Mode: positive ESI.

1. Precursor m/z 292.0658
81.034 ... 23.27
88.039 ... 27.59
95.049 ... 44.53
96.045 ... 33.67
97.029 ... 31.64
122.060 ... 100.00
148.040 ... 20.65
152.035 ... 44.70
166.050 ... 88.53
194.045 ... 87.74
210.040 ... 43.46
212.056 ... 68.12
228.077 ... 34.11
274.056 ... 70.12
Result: Neutral losses: H2O to 274.056. Tentative formulas, best first: C10H14NO9+ (86% of fragment height). If C10H14NO9+: main product ions: 274.056 C10H12NO8+, 212.056 C9H10NO5+, 210.040 C9H8NO5+, 194.045 C9H8NO4+, 166.050 C8H8NO3+, 152.035 C7H6NO3+, 148.040 C8H6NO2+, 122.060 C7H8NO+, 97.029 C5H5O2+, 96.045 C5H6NO+, 95.049 C6H7O+, 88.039 C3H6NO2+, 81.034 C5H5O+. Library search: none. RT 3.7 min.

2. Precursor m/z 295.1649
70.065 ... 8.26 = C4H8N+
72.081 ... 4.94 = C4H10N+
98.097 ... 8.63 = C6H12N+ (loss of C9H11NO4)
120.081 ... 2.10
124.112 ... 4.11 = C8H14N+ (loss of C7H9NO4)
136.062 ... 2.65
142.123 ... 100.00 = C8H16NO+ (loss of C7H7NO3)
166.050 ... 22.08 = C8H8NO3+ (loss of C7H15NO)
175.039 ... 2.91
207.065 ... 5.46 = C11H11O4+ (loss of C4H12N2)
208.097 ... 91.80 = C11H14NO3+ (loss of C4H9NO)
221.092 ... 7.31 = C11H13N2O3+ (loss of C4H10O)
295.165 ... 5.60 = C15H23N2O4+ precursor
Result: Tentative composition C15H23N2O4+. RT 3.3 min.

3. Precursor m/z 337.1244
84.045 ... 40.80 = C4H6NO+
97.029 ... 62.01 = C5H5O2+
123.056 ... 22.14 = C6H7N2O+
128.071 ... 19.01 = C6H10NO2+
134.060 ... 26.27 = C8H8NO+
144.066 ... 100.00 = C6H10NO3+ (loss of C6H11NO6)
162.055 ... 30.25 = C9H8NO2+ (loss of C3H13NO7)
194.081 ... 21.91 = C10H12NO3+ (loss of C2H9NO6)
206.045 ... 21.74 = C10H8NO4+ (loss of C2H13NO5)
222.077 ... 38.50 = C11H12NO4+ (loss of CH9NO5)
239.103 ... 13.82 = C11H15N2O4+ (loss of CH6O5)
284.077 ... 64.26 = C12H14NO7+ (loss of 2 H2O + NH3)
301.103 ... 28.76 = C12H17N2O7+ (loss of 2 H2O)
337.125 ... 27.64 = C12H21N2O9+ precursor
Result: Ion C12H21N2O9+, likely [M+H]+ of C12H20N2O9; structure open. RT 1.2 min.

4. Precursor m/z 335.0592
71.013 ... 38.04 = C3H3O2+
73.029 ... 12.83 = C3H5O2+
81.034 ... 17.31 = C5H5O+
85.029 ... 100.00 = C4H5O2+
95.013 ... 10.84 = C5H3O2+
97.029 ... 34.40 = C5H5O2+
98.984 ... 95.70
101.024 ... 8.12 = C4H5O3+
109.029 ... 20.94 = C6H5O2+
113.023 ... 19.80 = C5H5O3+
127.039 ... 10.64 = C6H7O3+
141.018 ... 27.44 = C6H5O4+ (loss of C6H10O7)
173.021 ... 20.41
261.037 ... 20.00
Result: Tentative composition C12H15O11+. RT 4.0 min.

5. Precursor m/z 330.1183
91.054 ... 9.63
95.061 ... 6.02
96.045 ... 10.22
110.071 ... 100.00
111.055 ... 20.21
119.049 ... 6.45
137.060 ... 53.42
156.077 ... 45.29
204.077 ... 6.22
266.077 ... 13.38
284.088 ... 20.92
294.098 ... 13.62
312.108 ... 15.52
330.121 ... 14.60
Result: Neutral losses: H2O to 312.108, 2 H2O to 294.098. Low-mass fragments fit 156.077 C6H10N3O2+, 111.055 C5H7N2O+, 110.071 C5H8N3+, 96.045 C5H6NO+, 95.061 C5H7N2+, 91.054 C7H7+. No confident formula. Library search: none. RT 1.8 min.

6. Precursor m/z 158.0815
70.066 ... 14.54 = C4H8N+ (loss of C3H4O3)
71.050 ... 15.86 = C4H7O+ (loss of C3H5NO2)
84.045 ... 13.27 = C4H6NO+ (loss of C3H6O2)
84.081 ... 2.06
86.097 ... 3.05
88.039 ... 2.66
94.065 ... 5.12 = C6H8N+ (loss of CH2O2 + H2O)
96.081 ... 8.95 = C6H10N+ (loss of CH2O3)
98.060 ... 100.00 = C5H8NO+ (loss of C2H4O2)
112.076 ... 8.76 = C6H10NO+ (loss of CH2O2)
114.092 ... 8.25 = C6H12NO+ (loss of CO2)
122.060 ... 2.95
140.071 ... 40.38 = C7H10NO2+ (loss of H2O)
158.082 ... 14.66 = C7H12NO3+ precursor
Result: Composition C7H12NO3+; not identified further. This scan alone may not settle the call. RT 1.8 min.

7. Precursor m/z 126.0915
70.066 ... 21.70 = C4H8N+ (loss of C3H4O)
71.050 ... 18.92 = C4H7O+ (loss of C3H5N)
80.050 ... 14.49 = C5H6N+ (loss of C2H6O)
81.034 ... 37.55 = C5H5O+ (loss of C2H7N)
84.045 ... 31.20 = C4H6NO+ (loss of C3H6)
84.081 ... 35.28 = C5H10N+ (loss of C2H2O)
84.960 ... 22.63
98.060 ... 15.58 = C5H8NO+ (loss of C2H4)
98.097 ... 13.62 = C6H12N+ (loss of CO)
99.044 ... 25.37
108.045 ... 61.52
108.081 ... 9.86 = C7H10N+ (loss of H2O)
109.029 ... 47.34
126.092 ... 100.00 = C7H12NO+ precursor
Result: Ion C7H12NO+, likely [M+H]+ of C7H11NO; structure open. RT 1.3 min.
Possible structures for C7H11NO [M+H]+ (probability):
  2-Ethyl-4,5-dimethyloxazole, CCc1nc(C)c(C)o1, p=0.06
  6-Acetyl-2,3,4,5-tetrahydropyridine, CC(=O)C1=NCCCC1, p=0.05
  3-imino-5-methylhex-4-en-2-one, CC(=O)C(=N)C=C(C)C, p=0.05
  6-ethyl-3,5-dihydro-2H-pyridin-4-one, CCC1=NCCC(=O)C1, p=0.04
  5-imino-4-methylhex-3-en-2-one, CC(=N)C(C)=CC(C)=O, p=0.03
  something else, p=0.77

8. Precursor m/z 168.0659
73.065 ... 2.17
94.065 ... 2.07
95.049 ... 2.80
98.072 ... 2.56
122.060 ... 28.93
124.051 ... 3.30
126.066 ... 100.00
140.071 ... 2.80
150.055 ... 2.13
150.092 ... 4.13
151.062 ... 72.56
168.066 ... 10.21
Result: Tentative composition C8H10NO3+. May be an in-source fragment. RT 2.0 min.

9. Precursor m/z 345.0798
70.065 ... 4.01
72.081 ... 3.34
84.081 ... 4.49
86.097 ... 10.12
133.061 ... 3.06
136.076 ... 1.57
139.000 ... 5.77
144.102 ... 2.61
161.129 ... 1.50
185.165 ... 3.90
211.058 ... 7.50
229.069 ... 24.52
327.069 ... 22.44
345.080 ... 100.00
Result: Neutral losses: H2O to 327.069. Low-mass fragments fit 144.102 C7H14NO2+, 136.076 C8H10NO+, 86.097 C5H12N+, 84.081 C5H10N+, 72.081 C4H10N+, 70.065 C4H8N+. No confident formula. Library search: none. RT 3.1 min.

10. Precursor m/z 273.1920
70.066 ... 37.28 = C4H8N+
81.034 ... 26.07 = C5H5O+ (loss of C7H20N4O2)
84.045 ... 26.51 = C4H6NO+ (loss of C8H19N3O2)
97.029 ... 46.92 = C5H5O2+ (loss of C7H20N4O)
114.055 ... 24.24 = C5H8NO2+ (loss of C7H17N3O)
130.050 ... 52.54 = C5H8NO3+ (loss of C7H17N3)
140.107 ... 100.00 = C8H14NO+ (loss of C4H11N3O2)
142.123 ... 30.91 = C8H16NO+ (loss of C4H9N3O2)
158.129 ... 35.57 = C7H16N3O+ (loss of C5H9NO2)
186.113 ... 32.28 = C9H16NO3+ (loss of C3H9N3)
208.061 ... 55.52
225.087 ... 26.22
242.150 ... 19.31 = C11H20N3O3+ (loss of CH5N)
273.192 ... 81.40 = C12H25N4O3+ precursor
Result: Tentative composition C12H25N4O3+. RT 1.2 min.

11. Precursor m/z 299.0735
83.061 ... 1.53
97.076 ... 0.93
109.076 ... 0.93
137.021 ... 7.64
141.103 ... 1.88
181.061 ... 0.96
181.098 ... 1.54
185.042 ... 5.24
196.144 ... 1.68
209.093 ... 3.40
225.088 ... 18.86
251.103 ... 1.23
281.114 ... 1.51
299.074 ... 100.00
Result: Tentative composition C11H16NaO8+. This ion alone may not settle the call. RT 2.9 min.

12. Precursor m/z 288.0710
84.045 ... 100.00 = C4H6NO+
97.029 ... 96.34 = C5H5O2+ (loss of C6H9NO6)
112.028 ... 15.47
130.050 ... 71.63 = C5H8NO3+ (loss of C6H6O5)
141.019 ... 26.29 = C6H5O4+ (loss of C5H9NO4)
149.013 ... 15.19
163.026 ... 25.83 = C8H5NO3+•
172.031 ... 10.67
200.044 ... 26.46
206.045 ... 16.55 = C10H8NO4+ (loss of CH6O4)
208.061 ... 12.63 = C10H10NO4+ (loss of CH4O4)
209.064 ... 17.19
270.061 ... 33.84 = C11H12NO7+ (loss of H2O)
288.070 ... 23.43 = C11H14NO8+ precursor
Result: Tentative composition C11H14NO8+. RT 2.0 min.

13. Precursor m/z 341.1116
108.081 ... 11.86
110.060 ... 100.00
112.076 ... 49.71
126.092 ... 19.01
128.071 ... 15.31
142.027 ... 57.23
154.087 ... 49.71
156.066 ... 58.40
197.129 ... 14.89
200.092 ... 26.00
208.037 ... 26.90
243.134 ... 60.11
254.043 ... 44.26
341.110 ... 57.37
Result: Neutral losses: H3PO4 to 243.134, C2H8NO4P to 200.092. Low-mass fragments fit 156.066 C7H10NO3+, 154.087 C8H12NO2+, 128.071 C6H10NO2+, 126.092 C7H12NO+, 112.076 C6H10NO+, 110.060 C6H8NO+, 108.081 C7H10N+. No confident formula. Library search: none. RT 5.2 min.

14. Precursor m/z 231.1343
84.045 ... 38.87 = C4H6NO+ (loss of C6H13NO3)
85.029 ... 8.21 = C4H5O2+ (loss of C6H14N2O2)
85.065 ... 15.23 = C5H9O+ (loss of C5H10N2O3)
102.055 ... 5.69 = C4H8NO2+ (loss of C6H11NO2)
102.091 ... 11.72 = C5H12NO+ (loss of C5H7NO3)
116.071 ... 5.82 = C5H10NO2+ (loss of C5H9NO2)
130.050 ... 100.00 = C5H8NO3+ (loss of C5H11NO)
140.107 ... 18.88 = C8H14NO+ (loss of C2H5NO3)
144.066 ... 7.23 = C6H10NO3+ (loss of C4H9NO)
154.086 ... 8.22 = C8H12NO2+ (loss of C2H7NO2)
168.102 ... 97.66 = C9H14NO2+ (loss of CH5NO2)
185.129 ... 16.37 = C9H17N2O2+ (loss of CH2O2)
214.107 ... 31.30 = C10H16NO4+ (loss of NH3)
231.134 ... 21.44 = C10H19N2O4+ precursor
Result: Ion C10H19N2O4+, likely [M+H]+ of C10H18N2O4; structure open. Class: Carboxylic acids and derivatives. RT 1.8 min.
Possible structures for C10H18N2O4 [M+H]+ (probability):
  CC(=O)CC(C)NC(CCC(N)=O)C(=O)O, p=0.09
  valerylglutamine, CCCCC(=O)NC(CCC(N)=O)C(=O)O, p=0.03
  something else, p=0.88

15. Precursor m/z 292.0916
95.049 ... 15.06 = C6H7O+ (loss of C7H7N3O4)
97.029 ... 18.99 = C5H5O2+ (loss of C8H9N3O3)
120.081 ... 18.47 = C8H10N+ (loss of C5H4N2O5)
122.060 ... 37.52 = C7H8NO+ (loss of C6H6N2O4)
152.034 ... 16.27 = C7H6NO3+ (loss of C6H8N2O2)
166.050 ... 31.49 = C8H8NO3+ (loss of C5H6N2O2)
192.102 ... 13.85 = C11H14NO2+ (loss of C2N2O3)
194.045 ... 31.10 = C9H8NO4+ (loss of C4H6N2O)
210.040 ... 16.82 = C9H8NO5+ (loss of C4H6N2)
212.056 ... 26.07 = C9H10NO5+ (loss of C4H4N2)
228.077 ... 100.00 = C12H10N3O2+ (loss of CH2O2 + H2O)
246.088 ... 38.50 = C12H12N3O3+ (loss of CH2O2)
274.055 ... 25.22
274.082 ... 40.21 = C13H12N3O4+ (loss of H2O)
Result: Tentative composition C13H14N3O5+. RT 4.2 min.

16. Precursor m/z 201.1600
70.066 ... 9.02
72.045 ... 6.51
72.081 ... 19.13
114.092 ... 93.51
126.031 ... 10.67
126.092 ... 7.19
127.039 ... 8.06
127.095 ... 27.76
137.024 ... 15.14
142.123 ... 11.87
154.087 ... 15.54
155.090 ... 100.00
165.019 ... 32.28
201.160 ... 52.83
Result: Ion C10H21N2O2+, likely [M+H]+ of C10H20N2O2; structure open. Much of the strong signal is not assigned to this ion. RT 1.6 min.

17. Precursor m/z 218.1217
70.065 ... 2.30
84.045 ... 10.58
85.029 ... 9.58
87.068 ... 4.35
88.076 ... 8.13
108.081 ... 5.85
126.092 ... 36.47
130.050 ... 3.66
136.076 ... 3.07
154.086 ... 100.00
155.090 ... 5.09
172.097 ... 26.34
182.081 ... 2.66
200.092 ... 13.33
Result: Ion C9H17N2O4+, likely [M+H]+ of C9H16N2O4; structure open. Class: Carboxylic acids and derivatives. The selected precursor is its M+1 isotope peak. RT 1.5 min.

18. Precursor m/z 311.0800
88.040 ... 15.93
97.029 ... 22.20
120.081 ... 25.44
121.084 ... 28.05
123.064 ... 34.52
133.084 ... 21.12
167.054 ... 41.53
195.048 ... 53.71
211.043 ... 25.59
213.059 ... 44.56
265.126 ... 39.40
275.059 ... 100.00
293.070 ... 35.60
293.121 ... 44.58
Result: Neutral losses: H2O to 293.070, 2 H2O to 275.059. Low-mass fragments fit 120.081 C8H10N+, 97.029 C5H5O2+, 88.040 C3H6NO2+. No confident formula. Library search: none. RT 4.2 min.

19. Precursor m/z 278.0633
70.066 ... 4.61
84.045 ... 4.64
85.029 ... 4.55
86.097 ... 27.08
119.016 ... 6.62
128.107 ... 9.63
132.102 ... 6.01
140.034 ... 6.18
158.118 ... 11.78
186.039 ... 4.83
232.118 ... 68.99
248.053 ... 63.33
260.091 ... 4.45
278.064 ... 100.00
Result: Neutral losses: CH2O to 248.053. Low-mass fragments fit 140.034 C6H6NO3+, 85.029 C4H5O2+, 84.045 C4H6NO+, 70.066 C4H8N+. No confident formula. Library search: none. RT 5.1 min.

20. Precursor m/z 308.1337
84.045 ... 100.00 = C4H6NO+
85.029 ... 16.22 = C4H5O2+
85.048 ... 15.11
98.097 ... 17.09 = C6H12N+
128.034 ... 16.28 = C5H6NO3+ (loss of C7H16O5)
130.050 ... 53.96 = C5H8NO3+ (loss of C7H14O5)
144.102 ... 33.30 = C7H14NO2+ (loss of C5H8O6)
146.045 ... 25.17 = C5H8NO4+ (loss of C7H14O4)
150.092 ... 29.71 = C9H12NO+ (loss of C3H10O7)
210.113 ... 20.84 = C11H16NO3+ (loss of CH6O5)
231.044 ... 14.15
272.113 ... 49.44 = C12H18NO6+ (loss of 2 H2O)
290.123 ... 16.11 = C12H20NO7+ (loss of H2O)
308.134 ... 22.16 = C12H22NO8+ precursor
Result: Tentative composition C12H22NO8+. RT 3.6 min.

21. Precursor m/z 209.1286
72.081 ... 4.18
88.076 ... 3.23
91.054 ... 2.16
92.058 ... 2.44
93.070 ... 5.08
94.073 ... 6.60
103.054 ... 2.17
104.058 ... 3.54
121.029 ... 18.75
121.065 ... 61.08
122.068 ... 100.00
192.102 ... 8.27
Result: Tentative composition C11H17N2O2+. Much of the strong signal is not assigned to this ion. RT 3.0 min.

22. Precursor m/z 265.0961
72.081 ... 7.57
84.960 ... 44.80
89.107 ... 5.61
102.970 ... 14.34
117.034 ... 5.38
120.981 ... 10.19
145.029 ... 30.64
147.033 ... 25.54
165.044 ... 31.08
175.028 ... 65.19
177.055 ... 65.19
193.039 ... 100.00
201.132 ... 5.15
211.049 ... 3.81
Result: Likely calcium adduct ion: CaC9H21O6+. RT 2.2 min.

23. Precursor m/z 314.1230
93.070 ... 6.44 = C7H9+
96.045 ... 6.83 = C5H6NO+
97.029 ... 17.30 = C5H5O2+
103.054 ... 3.51
107.049 ... 5.55 = C7H7O+
121.065 ... 100.00 = C8H9O+ (loss of C6H11NO6)
136.062 ... 29.59
154.050 ... 5.05 = C7H8NO3+ (loss of C7H12O4)
158.045 ... 3.83
176.056 ... 3.28
250.108 ... 3.65
278.103 ... 21.42 = C14H16NO5+ (loss of 2 H2O)
296.113 ... 28.10 = C14H18NO6+ (loss of H2O)
314.124 ... 26.29 = C14H20NO7+ precursor
Result: Ion C14H20NO7+, likely [M+H]+ of C14H19NO7; structure open. RT 2.2 min.

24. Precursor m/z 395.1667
86.097 ... 56.40 = C5H12N+
98.975 ... 26.20
116.986 ... 32.86
158.997 ... 32.69
164.107 ... 45.00 = C10H14NO+
177.007 ... 33.79
184.061 ... 63.48 = C8H10NO4+
244.118 ... 100.00 = C11H18NO5+ (loss of C4H9NO5)
262.129 ... 48.17 = C11H20NO6+ (loss of C4H7NO4)
291.075 ... 31.18 = C14H13NO6+•
297.144 ... 66.65 = C14H21N2O5+ (loss of CH6O5)
309.085 ... 73.93 = C14H15NO7+•
359.146 ... 56.25 = C15H23N2O8+ (loss of 2 H2O)
395.167 ... 35.94 = C15H27N2O10+ precursor
Result: Tentative composition C15H27N2O10+. RT 2.9 min.
Possible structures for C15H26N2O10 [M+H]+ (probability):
  CC(C)C(NCC1(O)OCC(O)C(O)C1O)C(=O)NC(CC(=O)O)C(=O)O, p=0.22
  something else, p=0.78

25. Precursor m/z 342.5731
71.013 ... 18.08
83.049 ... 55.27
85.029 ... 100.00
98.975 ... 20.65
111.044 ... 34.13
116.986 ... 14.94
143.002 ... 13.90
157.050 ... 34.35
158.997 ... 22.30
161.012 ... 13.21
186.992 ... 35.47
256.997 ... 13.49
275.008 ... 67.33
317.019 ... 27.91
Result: Low-mass fragments fit 111.044 C6H7O2+, 85.029 C4H5O2+, 83.049 C5H7O+, 71.013 C3H3O2+. No confident formula. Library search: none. RT 2.7 min.

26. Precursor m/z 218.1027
84.045 ... 24.39 = C4H6NO+ (loss of C5H10O4)
85.029 ... 12.04 = C4H5O2+ (loss of C5H11NO3)
87.068 ... 7.16
88.076 ... 12.74 = C4H10NO+ (loss of C5H6O4)
108.081 ... 9.12 = C7H10N+ (loss of C2H6O5)
126.092 ... 48.22 = C7H12NO+ (loss of C2H4O4)
127.095 ... 10.72
128.097 ... 18.73
154.087 ... 95.36 = C8H12NO2+ (loss of CH2O2 + H2O)
155.090 ... 17.35
156.092 ... 100.00
172.097 ... 16.67 = C8H14NO3+ (loss of CH2O2)
174.102 ... 37.13
202.097 ... 21.55
Result: Ion C9H16NO5+, likely [M+H]+ of C9H15NO5; structure open. Class: Carboxylic acids and derivatives. RT 1.6 min.

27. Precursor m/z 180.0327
74.006 ... 7.69 = C2H4NS+ (loss of C3H6O4)
88.022 ... 15.14 = C3H6NS+ (loss of C2H4O4)
89.006 ... 100.00 = C3H5OS+ (loss of C2H5NO3)
102.985 ... 7.61 = C3H3O2S+ (loss of C2H7NO2)
116.017 ... 15.16 = C4H6NOS+ (loss of CH2O2 + H2O)
117.001 ... 24.30 = C4H5O2S+ (loss of CH5NO2)
117.070 ... 23.63
134.027 ... 23.94 = C4H8NO2S+ (loss of CH2O2)
135.011 ... 18.81 = C4H7O3S+ (loss of CH3NO)
137.060 ... 7.98
145.065 ... 53.47
163.006 ... 50.00 = C5H7O4S+ (loss of NH3)
163.076 ... 58.11
180.033 ... 7.56 = C5H10NO4S+ precursor
Result: Likely S-carboxymethyl-l-cysteine, NC(CSCC(=O)O)C(=O)O (C5H9NO4S, [M+H]+). RT 1.7 min.
Possible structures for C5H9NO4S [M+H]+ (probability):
  S-carboxymethyl-l-cysteine, NC(CSCC(=O)O)C(=O)O, p=0.79
  2-amino-3-(2-hydroxyacetyl)sulfanylpropanoic acid, NC(CSC(=O)CO)C(=O)O, p=0.10
  something else, p=0.11

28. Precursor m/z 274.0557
81.034 ... 23.00 = C5H5O+ (loss of C5H7NO7)
95.049 ... 51.76 = C6H7O+ (loss of C4H5NO7)
96.044 ... 29.98 = C5H6NO+ (loss of C5H6O7)
97.029 ... 30.42 = C5H5O2+ (loss of C5H7NO6)
122.060 ... 100.00 = C7H8NO+ (loss of C3H4O7)
148.040 ... 15.66 = C8H6NO2+ (loss of C2H6O6)
152.034 ... 37.84 = C7H6NO3+ (loss of C3H6O5)
156.139 ... 27.27
166.050 ... 79.35 = C8H8NO3+ (loss of C2H4O5)
194.045 ... 64.11 = C9H8NO4+ (loss of CH4O4)
196.061 ... 34.99 = C9H10NO4+ (loss of CH2O4)
210.040 ... 35.91 = C9H8NO5+ (loss of CH2O2 + H2O)
212.056 ... 43.41 = C9H10NO5+ (loss of CH2O3)
274.056 ... 18.36 = C10H12NO8+ precursor
Result: Tentative composition C10H12NO8+. RT 3.8 min.

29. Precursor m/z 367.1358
81.034 ... 17.32 = C5H5O+
84.045 ... 45.97 = C4H6NO+
97.029 ... 25.05 = C5H5O2+
128.071 ... 69.14 = C6H10NO2+
130.050 ... 24.48 = C5H8NO3+
130.087 ... 35.57 = C6H12NO2+
162.055 ... 12.02 = C9H8NO2+
174.077 ... 100.00 = C7H12NO4+ (loss of C6H11NO6)
208.061 ... 52.15 = C10H10NO4+ (loss of C3H13NO6)
269.114 ... 14.87 = C12H17N2O5+ (loss of CH6O5)
270.061 ... 21.14 = C11H12NO7+ (loss of C2H11NO3)
288.072 ... 13.57 = C11H14NO8+ (loss of C2H9NO2)
331.114 ... 15.56 = C13H19N2O8+ (loss of 2 H2O)
367.138 ... 31.64 = C13H23N2O10+ precursor
Result: Ion C13H23N2O10+, likely [M+H]+ of C13H22N2O10; structure open. RT 2.2 min.
Possible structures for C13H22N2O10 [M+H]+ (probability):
  O=C(CCC(NC(=O)C1OC(O)C(O)C(O)C1O)C(=O)O)NCCO (in silico), p=0.13
  something else, p=0.87

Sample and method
Organism or sample type: Solanum lycopersicum
Instrument: Q Exactive
Study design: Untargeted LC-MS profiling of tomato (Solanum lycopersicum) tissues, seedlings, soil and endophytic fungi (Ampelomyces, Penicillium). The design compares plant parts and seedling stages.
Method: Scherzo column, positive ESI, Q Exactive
Material: Core
Extract: methanol-water (1:1)
Data set: Tomato Endophyte Positive Mode
